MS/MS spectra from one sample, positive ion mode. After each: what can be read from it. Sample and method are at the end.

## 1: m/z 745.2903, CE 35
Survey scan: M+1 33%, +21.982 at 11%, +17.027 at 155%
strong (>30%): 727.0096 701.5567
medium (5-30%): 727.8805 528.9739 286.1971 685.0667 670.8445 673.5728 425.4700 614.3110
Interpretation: Tentative composition C34H49O18+. Much of the strong signal is not assigned to this ion. RT 2511 s.

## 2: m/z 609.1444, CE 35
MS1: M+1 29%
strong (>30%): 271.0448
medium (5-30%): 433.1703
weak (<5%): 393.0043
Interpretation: Tentative composition C27H29O16+. RT 2518 s.

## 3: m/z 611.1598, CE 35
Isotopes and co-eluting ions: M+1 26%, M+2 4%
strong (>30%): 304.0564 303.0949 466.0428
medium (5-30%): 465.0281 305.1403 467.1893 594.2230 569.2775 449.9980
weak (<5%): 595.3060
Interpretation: Tentative composition C27H31O16+. A better scan would help confirm this. RT 2532 s.

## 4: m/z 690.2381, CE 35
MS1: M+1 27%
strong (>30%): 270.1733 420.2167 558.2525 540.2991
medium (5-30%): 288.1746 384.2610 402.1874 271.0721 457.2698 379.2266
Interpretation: Ranked ion formulas (unconfirmed): C25H46N3O15P2+ (score 0.38, explains 97%). RT 2573 s.

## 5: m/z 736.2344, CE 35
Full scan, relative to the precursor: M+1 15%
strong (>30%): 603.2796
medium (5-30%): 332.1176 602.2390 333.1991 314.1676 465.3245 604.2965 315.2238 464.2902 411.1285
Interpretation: No annotation. RT 2583 s.

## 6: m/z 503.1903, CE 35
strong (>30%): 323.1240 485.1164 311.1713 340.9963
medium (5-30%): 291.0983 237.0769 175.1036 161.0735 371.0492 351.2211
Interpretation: Tentative composition C26H31O10+. Much of the strong signal is not assigned to this ion. The spectrum may be mixed. RT 2588 s.

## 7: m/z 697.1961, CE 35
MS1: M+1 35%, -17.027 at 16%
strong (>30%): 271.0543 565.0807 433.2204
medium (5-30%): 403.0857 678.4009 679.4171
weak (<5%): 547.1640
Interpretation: Tentative composition C31H37O18+. RT 2594 s.

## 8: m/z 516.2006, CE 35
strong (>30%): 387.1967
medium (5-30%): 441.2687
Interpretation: Ranked ion formulas (unconfirmed): C30H30NO7+ (score 0.43, explains 59%); C25H35NNaO7S+ (score 0.14, explains 70%). The spectrum may be mixed. RT 2620 s.

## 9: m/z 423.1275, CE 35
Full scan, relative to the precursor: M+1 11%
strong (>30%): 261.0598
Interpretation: Ranked ion formulas (unconfirmed): C20H23O10+ (score 0.56, explains 72%). If right, neutral C20H22O10, [M+H]+. RT 2627 s.

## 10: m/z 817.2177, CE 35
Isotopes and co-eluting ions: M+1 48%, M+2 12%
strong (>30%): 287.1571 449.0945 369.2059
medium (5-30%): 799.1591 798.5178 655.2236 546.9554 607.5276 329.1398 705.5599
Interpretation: Tentative composition C38H41O20+. A better scan would help confirm this. Much of the strong signal is not assigned to this ion. RT 2658 s.

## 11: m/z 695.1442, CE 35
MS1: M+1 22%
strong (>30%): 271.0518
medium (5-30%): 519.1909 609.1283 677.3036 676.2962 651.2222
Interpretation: Ranked ion formulas (unconfirmed): C22H37N2O19P2+ (score 0.22, explains 61%). RT 2678 s.

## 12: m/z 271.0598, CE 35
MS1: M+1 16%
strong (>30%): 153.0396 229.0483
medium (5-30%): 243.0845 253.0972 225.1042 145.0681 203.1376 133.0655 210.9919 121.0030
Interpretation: Precursor loses C2H2O to 229.0483. RT 2679 s.

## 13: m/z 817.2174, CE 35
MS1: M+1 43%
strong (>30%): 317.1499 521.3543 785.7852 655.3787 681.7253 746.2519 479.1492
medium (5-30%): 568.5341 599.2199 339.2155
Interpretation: Tentative composition C38H41O20+. A better scan would help confirm this. Much of the strong signal is not assigned to this ion. RT 2690 s.

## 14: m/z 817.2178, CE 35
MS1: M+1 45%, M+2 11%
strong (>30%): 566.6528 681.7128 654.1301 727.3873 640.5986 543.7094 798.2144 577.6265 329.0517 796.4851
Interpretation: Tentative composition C38H41O20+. A better scan would help confirm this. Much of the strong signal is not assigned to this ion. RT 2692 s.

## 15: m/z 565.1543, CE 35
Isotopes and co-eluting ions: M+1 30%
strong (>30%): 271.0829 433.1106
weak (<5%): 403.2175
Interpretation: Tentative composition C26H29O14+. A better scan would help confirm this. RT 2708 s.

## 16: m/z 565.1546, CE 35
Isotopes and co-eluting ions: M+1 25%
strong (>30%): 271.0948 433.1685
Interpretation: Tentative composition C26H29O14+. A better scan would help confirm this. RT 2709 s.

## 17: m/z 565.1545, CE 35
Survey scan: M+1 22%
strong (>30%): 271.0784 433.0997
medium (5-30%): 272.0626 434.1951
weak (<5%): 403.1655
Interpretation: Tentative composition C26H29O14+. A better scan would help confirm this. Much of the strong signal is not assigned to this ion. RT 2711 s.

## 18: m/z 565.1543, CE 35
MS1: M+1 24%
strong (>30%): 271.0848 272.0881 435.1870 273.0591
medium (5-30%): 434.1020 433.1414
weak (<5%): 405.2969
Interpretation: Tentative composition C26H29O14+. A better scan would help confirm this. Much of the strong signal is not assigned to this ion. RT 2714 s.

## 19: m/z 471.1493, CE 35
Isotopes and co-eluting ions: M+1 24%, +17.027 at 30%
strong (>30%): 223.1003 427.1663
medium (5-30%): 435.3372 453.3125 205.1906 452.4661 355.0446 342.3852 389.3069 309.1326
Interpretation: Fragments: 355.0446 C18H11O8+, 309.1326 C16H21O6+. Tentative composition C21H27O12+. Much of the strong signal is not assigned to this ion. RT 2722 s.

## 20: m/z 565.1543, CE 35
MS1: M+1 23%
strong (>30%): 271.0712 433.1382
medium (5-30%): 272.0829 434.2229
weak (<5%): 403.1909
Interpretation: Tentative composition C26H29O14+. A better scan would help confirm this. Much of the strong signal is not assigned to this ion. RT 2746 s.

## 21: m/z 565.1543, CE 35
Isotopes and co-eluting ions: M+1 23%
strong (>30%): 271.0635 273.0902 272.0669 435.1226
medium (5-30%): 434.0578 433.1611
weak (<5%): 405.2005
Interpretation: Tentative composition C26H29O14+. A better scan would help confirm this. RT 2747 s.

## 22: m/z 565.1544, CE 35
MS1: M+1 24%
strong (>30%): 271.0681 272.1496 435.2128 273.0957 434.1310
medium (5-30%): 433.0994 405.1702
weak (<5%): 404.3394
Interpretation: Tentative composition C26H29O14+. A better scan would help confirm this. Much of the strong signal is not assigned to this ion. RT 2749 s.

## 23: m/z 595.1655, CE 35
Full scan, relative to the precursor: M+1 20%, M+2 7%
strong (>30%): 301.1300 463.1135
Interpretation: Tentative composition C27H31O15+. A better scan would help confirm this. RT 2751 s.

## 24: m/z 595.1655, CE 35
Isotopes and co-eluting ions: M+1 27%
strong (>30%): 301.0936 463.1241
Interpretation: Precursor loses C5H8O4 to 463.1241. Tentative composition C27H31O15+. A better scan would help confirm this. RT 2752 s.

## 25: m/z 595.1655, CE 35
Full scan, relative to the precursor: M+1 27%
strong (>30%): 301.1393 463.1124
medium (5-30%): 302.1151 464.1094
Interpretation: Tentative composition C27H31O15+. A better scan would help confirm this. Much of the strong signal is not assigned to this ion. RT 2752 s.

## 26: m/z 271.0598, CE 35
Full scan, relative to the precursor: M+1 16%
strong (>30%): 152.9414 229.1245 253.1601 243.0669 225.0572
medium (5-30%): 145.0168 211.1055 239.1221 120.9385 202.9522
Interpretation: Tentative composition C15H11O5+. Possibly formed in the source. Much of the strong signal is not assigned to this ion. RT 2752 s.

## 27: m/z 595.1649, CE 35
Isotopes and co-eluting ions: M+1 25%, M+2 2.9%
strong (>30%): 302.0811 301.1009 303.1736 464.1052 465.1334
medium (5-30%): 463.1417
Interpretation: Tentative composition C27H31O15+. A better scan would help confirm this. RT 2756 s.

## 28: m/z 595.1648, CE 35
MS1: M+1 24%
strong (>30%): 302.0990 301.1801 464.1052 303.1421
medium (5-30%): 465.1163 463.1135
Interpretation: Tentative composition C27H31O15+. A better scan would help confirm this. RT 2758 s.

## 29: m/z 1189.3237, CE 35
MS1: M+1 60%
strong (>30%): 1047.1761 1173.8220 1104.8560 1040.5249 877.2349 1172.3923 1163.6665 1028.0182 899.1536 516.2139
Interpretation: Tentative composition C54H61O30+. Much of the strong signal is not assigned to this ion. RT 2760 s.

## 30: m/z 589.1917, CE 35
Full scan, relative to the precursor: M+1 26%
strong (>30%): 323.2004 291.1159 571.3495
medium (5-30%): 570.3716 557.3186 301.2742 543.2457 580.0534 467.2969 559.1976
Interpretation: Assigned ions: 323.2004 C22H27O2+, 291.1159 C23H15+. Tentative composition C29H33O13+. Much of the strong signal is not assigned to this ion. RT 2768 s.

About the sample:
Listed for the study as a whole: Petroselinum crispum, blank sample
Acquired on: LTQ-FT (Thermo Fisher Scientific)
Sample: treatment: cultivation shelf grown; tissue: shoot; organism: Petroselinum crispum; cultivar: Paramount
Dataset: LC-MS analysis of parsley
